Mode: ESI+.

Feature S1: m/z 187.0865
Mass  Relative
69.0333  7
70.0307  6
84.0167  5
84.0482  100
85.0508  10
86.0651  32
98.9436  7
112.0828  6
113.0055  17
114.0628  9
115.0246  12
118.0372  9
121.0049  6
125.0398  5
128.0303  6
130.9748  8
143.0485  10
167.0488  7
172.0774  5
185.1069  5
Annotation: Best ion formula, uncertain: C11H11N2O+. This scan alone may not settle the call. Much of the strong signal is not assigned to this ion. Eluted at 2.2 min.

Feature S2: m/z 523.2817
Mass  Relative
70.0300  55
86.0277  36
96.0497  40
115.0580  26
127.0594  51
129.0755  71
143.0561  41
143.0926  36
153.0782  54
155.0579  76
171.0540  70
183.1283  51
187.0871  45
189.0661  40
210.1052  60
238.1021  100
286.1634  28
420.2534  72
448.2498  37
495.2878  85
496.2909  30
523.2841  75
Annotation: Mass differences fit C2H5NO2 to 448.2498. Low-mass fragments fit 143.0926 C5H11N4O+. Eluted at 2.2 min.

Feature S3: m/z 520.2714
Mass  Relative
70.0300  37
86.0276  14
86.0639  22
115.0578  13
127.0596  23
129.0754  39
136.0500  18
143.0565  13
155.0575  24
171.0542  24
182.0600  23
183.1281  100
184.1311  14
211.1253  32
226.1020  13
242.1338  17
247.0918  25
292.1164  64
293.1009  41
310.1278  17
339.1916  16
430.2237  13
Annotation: Low-mass fragments fit 136.0500 C6H6N3O+. Eluted at 2.4 min.

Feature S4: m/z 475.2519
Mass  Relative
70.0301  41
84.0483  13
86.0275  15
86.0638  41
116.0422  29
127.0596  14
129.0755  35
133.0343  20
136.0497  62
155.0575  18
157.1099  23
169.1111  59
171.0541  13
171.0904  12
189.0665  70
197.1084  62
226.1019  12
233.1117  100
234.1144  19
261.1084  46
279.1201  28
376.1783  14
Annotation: Not annotated. Eluted at 2.6 min.

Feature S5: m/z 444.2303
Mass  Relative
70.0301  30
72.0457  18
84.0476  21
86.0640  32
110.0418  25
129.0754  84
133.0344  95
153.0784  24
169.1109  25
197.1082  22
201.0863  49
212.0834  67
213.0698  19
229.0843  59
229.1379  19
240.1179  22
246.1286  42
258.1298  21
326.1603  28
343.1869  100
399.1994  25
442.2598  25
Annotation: No annotation. Eluted at 2.6 min.

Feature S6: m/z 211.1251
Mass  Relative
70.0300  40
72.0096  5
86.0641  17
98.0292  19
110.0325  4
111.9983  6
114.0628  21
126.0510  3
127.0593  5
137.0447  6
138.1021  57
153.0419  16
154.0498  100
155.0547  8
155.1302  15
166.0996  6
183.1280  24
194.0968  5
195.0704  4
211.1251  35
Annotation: No annotation. Eluted at 2.6 min.

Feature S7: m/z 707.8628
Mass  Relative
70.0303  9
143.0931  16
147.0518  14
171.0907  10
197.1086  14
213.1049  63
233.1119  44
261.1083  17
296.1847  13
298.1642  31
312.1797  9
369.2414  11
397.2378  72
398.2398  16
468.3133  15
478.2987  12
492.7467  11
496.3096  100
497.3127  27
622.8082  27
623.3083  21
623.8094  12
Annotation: Low-mass fragments fit 143.0931 C5H11N4O+. Eluted at 2.8 min.

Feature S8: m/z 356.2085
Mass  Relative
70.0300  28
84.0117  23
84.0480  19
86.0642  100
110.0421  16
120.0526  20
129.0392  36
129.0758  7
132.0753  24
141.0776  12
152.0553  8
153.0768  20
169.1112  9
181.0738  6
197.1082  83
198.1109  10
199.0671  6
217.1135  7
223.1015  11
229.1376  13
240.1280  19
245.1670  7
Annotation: Low-mass fragments fit 153.0768 C6H9N4O+, 141.0776 C5H9N4O+. Eluted at 3.1 min.

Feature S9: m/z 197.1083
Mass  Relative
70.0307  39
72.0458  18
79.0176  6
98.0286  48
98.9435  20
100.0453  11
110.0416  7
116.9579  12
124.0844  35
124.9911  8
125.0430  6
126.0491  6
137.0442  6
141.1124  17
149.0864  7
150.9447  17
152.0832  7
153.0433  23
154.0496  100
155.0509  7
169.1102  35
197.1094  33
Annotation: No confident match or formula. Eluted at 4.0 min.

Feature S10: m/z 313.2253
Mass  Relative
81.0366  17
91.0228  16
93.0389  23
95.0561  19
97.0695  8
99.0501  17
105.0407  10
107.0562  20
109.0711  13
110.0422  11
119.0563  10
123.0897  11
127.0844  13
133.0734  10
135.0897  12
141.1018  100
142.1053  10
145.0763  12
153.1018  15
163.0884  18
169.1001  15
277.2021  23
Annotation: Low-mass fragments fit 153.1018 C8H13N2O+, 141.1018 C7H13N2O+. Eluted at 4.1 min.

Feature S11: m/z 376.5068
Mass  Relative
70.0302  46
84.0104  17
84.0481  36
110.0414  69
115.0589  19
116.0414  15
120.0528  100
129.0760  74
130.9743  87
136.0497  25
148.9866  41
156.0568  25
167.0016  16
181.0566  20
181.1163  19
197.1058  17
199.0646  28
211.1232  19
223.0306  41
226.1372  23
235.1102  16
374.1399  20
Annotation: Likely inorganic or metal-containing ion. This scan alone may not settle the call. Eluted at 4.1 min.

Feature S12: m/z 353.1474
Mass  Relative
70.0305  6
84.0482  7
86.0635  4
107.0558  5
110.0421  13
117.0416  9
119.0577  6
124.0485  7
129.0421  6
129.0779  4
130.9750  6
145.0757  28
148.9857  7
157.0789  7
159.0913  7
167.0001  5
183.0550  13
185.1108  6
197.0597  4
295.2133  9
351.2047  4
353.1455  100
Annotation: Best ion formula, uncertain: C18H22N2NaO4+. This scan alone may not settle the call. Eluted at 4.2 min.

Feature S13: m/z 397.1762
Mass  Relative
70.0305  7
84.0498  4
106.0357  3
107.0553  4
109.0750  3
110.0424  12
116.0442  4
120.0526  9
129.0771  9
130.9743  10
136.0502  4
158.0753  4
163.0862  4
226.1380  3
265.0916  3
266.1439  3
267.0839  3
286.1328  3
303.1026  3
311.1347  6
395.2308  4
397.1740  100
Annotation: Low-mass fragments fit 163.0862 C9H11N2O+, 136.0502 C6H6N3O+. Eluted at 4.2 min.

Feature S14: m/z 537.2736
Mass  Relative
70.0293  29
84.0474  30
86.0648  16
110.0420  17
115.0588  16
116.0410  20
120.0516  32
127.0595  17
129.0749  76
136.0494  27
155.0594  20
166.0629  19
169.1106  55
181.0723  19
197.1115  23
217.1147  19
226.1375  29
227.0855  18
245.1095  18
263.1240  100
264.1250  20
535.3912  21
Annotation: Low-mass fragments fit 70.0293 C3H4NO+. Eluted at 4.3 min.

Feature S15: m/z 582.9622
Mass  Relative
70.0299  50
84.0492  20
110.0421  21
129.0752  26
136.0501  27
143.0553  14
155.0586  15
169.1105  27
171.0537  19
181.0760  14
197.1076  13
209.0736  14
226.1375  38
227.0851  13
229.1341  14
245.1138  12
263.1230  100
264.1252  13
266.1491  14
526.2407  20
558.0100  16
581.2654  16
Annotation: Low-mass fragments fit 136.0501 C6H6N3O+. Eluted at 4.4 min.

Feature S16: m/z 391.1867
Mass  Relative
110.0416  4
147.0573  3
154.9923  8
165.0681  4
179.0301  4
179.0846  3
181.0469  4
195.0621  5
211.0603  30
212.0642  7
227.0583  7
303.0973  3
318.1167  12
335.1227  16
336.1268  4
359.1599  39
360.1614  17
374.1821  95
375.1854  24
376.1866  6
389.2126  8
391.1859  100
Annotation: Mass differences fit CH4O to 359.1599, C4H8 to 335.1227. Eluted at 4.5 min.

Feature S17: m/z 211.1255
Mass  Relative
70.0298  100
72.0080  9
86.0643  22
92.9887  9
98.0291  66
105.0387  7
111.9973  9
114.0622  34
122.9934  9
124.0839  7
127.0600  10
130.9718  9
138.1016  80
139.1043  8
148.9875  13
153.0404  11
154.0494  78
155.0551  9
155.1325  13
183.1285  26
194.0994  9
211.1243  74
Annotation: Unassigned. Eluted at 4.5 min.

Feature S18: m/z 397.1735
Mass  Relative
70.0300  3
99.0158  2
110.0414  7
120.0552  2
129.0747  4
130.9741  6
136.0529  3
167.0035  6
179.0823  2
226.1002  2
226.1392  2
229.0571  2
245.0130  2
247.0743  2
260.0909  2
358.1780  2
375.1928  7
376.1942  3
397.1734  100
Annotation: Best ion formula, uncertain: C20H26N2NaO5+. This scan alone may not settle the call. Eluted at 4.6 min.

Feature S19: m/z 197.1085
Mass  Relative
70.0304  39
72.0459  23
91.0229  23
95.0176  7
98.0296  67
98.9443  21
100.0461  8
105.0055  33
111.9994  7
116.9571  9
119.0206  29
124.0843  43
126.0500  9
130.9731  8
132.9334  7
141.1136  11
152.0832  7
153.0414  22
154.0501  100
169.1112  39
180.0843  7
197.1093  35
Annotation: Unknown. Eluted at 4.7 min.

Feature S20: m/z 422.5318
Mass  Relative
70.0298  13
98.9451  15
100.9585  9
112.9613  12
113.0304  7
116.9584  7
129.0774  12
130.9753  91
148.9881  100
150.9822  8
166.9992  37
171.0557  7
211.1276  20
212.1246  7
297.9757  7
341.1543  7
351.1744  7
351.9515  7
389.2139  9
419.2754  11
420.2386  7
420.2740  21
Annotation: Likely inorganic or metal-containing ion. Eluted at 4.8 min.

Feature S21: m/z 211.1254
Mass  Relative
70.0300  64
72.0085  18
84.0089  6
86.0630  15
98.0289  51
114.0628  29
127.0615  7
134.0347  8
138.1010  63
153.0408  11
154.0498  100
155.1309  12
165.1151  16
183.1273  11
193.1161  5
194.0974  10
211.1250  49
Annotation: Unassigned. Eluted at 5.1 min.

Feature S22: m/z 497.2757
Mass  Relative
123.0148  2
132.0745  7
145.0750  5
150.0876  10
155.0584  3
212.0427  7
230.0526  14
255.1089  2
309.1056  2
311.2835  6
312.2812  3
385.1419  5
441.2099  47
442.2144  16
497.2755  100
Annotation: Best ion formula, uncertain: C26H34N8NaO+. This scan alone may not settle the call. Eluted at 5.7 min.

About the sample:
Species: Propionibacterium sp.
Acquired on: impact HD
Extract: SPE HLB, 100% MeOH elution
Material: culture extract of skin isolate
Setting: human skin isolate
Medium: TSB
Project: Human Skin Microbiome Isolates
Tags: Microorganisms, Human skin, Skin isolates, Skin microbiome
